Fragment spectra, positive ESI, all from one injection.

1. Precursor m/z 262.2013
167.1067	100 = C10H15O2+ loss of C3H13NO2
85.0649	49 = C5H9O+ loss of C8H19NO3
185.1173	29 = C10H17O3+ loss of C3H11NO
149.0961	16 = C10H13O+ loss of C3H15NO3
109.0648	16 = C7H9O+ loss of C6H19NO3
107.0856	14 = C8H11+ loss of C5H17NO4
125.0960	11 = C8H13O+ loss of C5H15NO3
121.1013	10 = C9H13+ loss of C4H15NO4
227.1273	8
227.0920	7
262.2032	7 = precursor
131.0859	7 = C10H11+ loss of C3H17NO4
139.1122	6 = C9H15O+ loss of C4H13NO3
199.1334	6 = C11H19O3+ loss of C2H9NO
Annotation: C13H28NO4+; most likely C13H24O4 as [M+NH4]+. No structure assigned. RT = 4.2 min

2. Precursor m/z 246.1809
214.1561	100 = C10H20N3O2+ loss of CH4O
172.1332	84 = C9H18NO2+ loss of C2H6N2O
154.1226	31 = C9H16NO+ loss of C2H8N2O2
153.0910	30 = C9H13O2+ loss of C2H11N3O
196.1331	25
211.1329	23
86.0965	14 = C5H12N+ loss of C6H12N2O3
109.1012	11 = C8H13+ loss of C3H11N3O3
193.1223	11
168.1384	8 = C10H18NO+ loss of CH6N2O2
99.0440	6 = C5H7O2+ loss of C6H17N3O
111.0441	6 = C6H7O2+ loss of C5H17N3O
186.1489	5 = C10H20NO2+ loss of CH4N2O
137.0961	5 = C9H13O+ loss of C2H11N3O2
Annotation: C11H24N3O3+; most likely C11H23N3O3 as [M+H]+. No structure assigned. This scan alone may not settle the call. RT = 4.2 min

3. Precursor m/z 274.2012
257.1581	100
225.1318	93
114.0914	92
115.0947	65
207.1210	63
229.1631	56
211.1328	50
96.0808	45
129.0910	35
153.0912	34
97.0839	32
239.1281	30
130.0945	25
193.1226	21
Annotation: The ion is C14H28NO4+. This scan alone may not settle the call. Some main peaks are unassigned, so the spectrum may be mixed. RT = 4.2 min

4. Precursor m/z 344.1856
344.1858	100 = precursor
148.1120	57 = C10H14N+ loss of C10H12O4
309.1332	19
291.1228	14
309.0968	13
114.0914	10 = C6H12NO+
263.1279	10 = C15H19O4+ loss of C5H7N
245.1174	9 = C15H17O3+ loss of C5H9NO
327.1410	8
263.0923	7
327.1098	7
291.0865	6
281.1022	6
273.1123	6 = C16H17O4+ loss of C4H9N
Annotation: Tentative composition C20H26NO4+. RT = 4.2 min

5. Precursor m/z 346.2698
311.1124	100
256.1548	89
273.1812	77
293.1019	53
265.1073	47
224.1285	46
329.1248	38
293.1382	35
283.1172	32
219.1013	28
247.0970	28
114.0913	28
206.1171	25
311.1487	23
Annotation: Small ions: 114.0913 C6H12NO+. RT = 4.3 min

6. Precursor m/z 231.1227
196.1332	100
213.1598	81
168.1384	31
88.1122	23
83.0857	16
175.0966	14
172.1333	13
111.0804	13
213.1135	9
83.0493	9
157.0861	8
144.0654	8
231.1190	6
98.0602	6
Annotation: The ion is C11H19O5+. This scan alone may not settle the call. Some main peaks are unassigned, so the spectrum may be mixed. RT = 4.3 min

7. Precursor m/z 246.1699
228.1708	100
186.1489	98 = C10H20NO2+ loss of C2H4O2
114.0914	71 = C6H12NO+ loss of C6H12O3
168.1384	64 = C10H18NO+ loss of C2H6O3
214.1420	51
100.0393	41 = C4H6NO2+ loss of C8H18O2
214.1079	40
228.1229	39
129.0909	36 = C7H13O2+ loss of C5H11NO2
86.0965	30 = C5H12N+ loss of C7H12O4
196.1331	25 = C11H18NO2+ loss of CH6O2
168.1018	22 = C9H14NO2+ loss of C3H10O2
211.1321	19 = C12H19O3+ loss of H2O + NH3
196.0968	18
Annotation: The ion is C12H24NO4+. RT = 4.3 min

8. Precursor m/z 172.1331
109.1012	100 = C8H13+ loss of CH5NO2
155.1066	19 = C9H15O2+ loss of NH3
112.0837	10
119.0856	9 = C9H11+ loss of 2 H2O + NH3
126.0994	8
111.0805	7 = C7H11O+ loss of C2H7NO
95.0856	7 = C7H11+ loss of C2H7NO2
137.0961	7 = C9H13O+ loss of H2O + NH3
83.0857	6 = C6H11+ loss of C3H7NO2
81.0700	5 = C6H9+ loss of C3H9NO2
Annotation: C9H18NO2+; most likely C9H14O2 as [M+NH4]+. No structure assigned. RT = 4.3 min

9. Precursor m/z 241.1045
241.1049	100 = precursor
95.0855	46 = C7H11+ loss of C3H7NaO5
113.0961	41 = C7H13O+ loss of C3H5NaO4
205.1225	11
163.1117	9
121.1013	9 = C9H13+ loss of CH5NaO5
107.0855	9 = C8H11+ loss of C2H7NaO5
223.1313	8
114.0915	8
123.0805	8 = C8H11O+ loss of C2H7NaO4
135.0803	8 = C9H11O+ loss of CH7NaO4
163.0755	7 = C10H11O2+ loss of H7NaO3
99.0441	7 = C5H7O2+ loss of C5H11NaO3
119.0857	7 = C9H11+ loss of CH7NaO5
Annotation: Tentative composition C10H18NaO5+. The call may need more than this one scan. RT = 4.3 min

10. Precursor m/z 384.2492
210.1490	100 = C12H20NO2+ loss of C7H14N2O3
355.2230	73 = C18H31N2O5+ loss of CH3N
349.1282	67
367.1378	64
303.1226	50
337.2120	47 = C18H29N2O4+ loss of CH5NO
114.0914	41 = C6H12NO+
331.1174	39
256.2022	36 = C13H26N3O2+ loss of C6H8O3
98.0966	36 = C6H12N+
321.1335	33
128.0706	31 = C6H10NO2+
241.1546	26 = C12H21N2O3+ loss of C7H13NO2
182.1539	26 = C11H20NO+
Annotation: Tentative composition C19H34N3O5+. RT = 4.4 min

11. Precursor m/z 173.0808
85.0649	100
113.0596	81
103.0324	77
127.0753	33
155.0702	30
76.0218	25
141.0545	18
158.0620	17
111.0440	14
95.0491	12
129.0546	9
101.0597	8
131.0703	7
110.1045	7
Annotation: Mass differences fit H2O to 155.0702, CH4O to 141.0545, CH2O2 to 127.0753, C2H4O2 to 113.0596. Small ions: 155.0702 C8H11O3+, 141.0545 C7H9O3+, 131.0703 C6H11O3+, 129.0546 C6H9O3+, 127.0753 C7H11O2+, 113.0596 C6H9O2+, 111.0440 C6H7O2+, 101.0597 C5H9O2+, 95.0491 C6H7O+, 85.0649 C5H9O+. RT = 4.4 min

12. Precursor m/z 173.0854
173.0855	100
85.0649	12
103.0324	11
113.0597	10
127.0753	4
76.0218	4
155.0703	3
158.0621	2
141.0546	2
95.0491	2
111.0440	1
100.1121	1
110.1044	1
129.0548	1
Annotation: Tentative composition C6H13N4S+. RT = 4.4 min

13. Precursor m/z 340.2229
114.0914	100 = C6H12NO+
340.2221	27 = precursor
131.1180	12 = C6H15N2O+
96.0807	7 = C6H10N+
305.1393	7
323.1499	6
322.1299	6
114.0550	6 = C5H8NO2+
210.1135	5 = C11H16NO3+ loss of C6H14N2O
323.1120	5
323.1938	4
Annotation: Tentative composition C17H30N3O4+. RT = 4.4 min

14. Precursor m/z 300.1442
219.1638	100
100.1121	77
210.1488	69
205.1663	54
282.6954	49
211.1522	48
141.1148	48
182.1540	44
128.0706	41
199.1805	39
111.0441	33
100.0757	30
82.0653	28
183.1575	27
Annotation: The ion is C14H22NO6+. This scan alone may not settle the call. RT = 4.5 min

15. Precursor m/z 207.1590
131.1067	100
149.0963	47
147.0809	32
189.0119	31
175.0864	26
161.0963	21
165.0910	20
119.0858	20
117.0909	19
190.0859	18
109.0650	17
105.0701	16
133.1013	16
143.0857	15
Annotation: C10H23O4+; most likely C10H22O4 as [M+H]+. No structure assigned. RT = 4.5 min

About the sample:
Source given for the study: environmental samples
Mass spectrometer: Q Exactive
Sample: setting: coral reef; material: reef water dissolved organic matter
Title: Moorea2021 Diel PearlJam Recharge
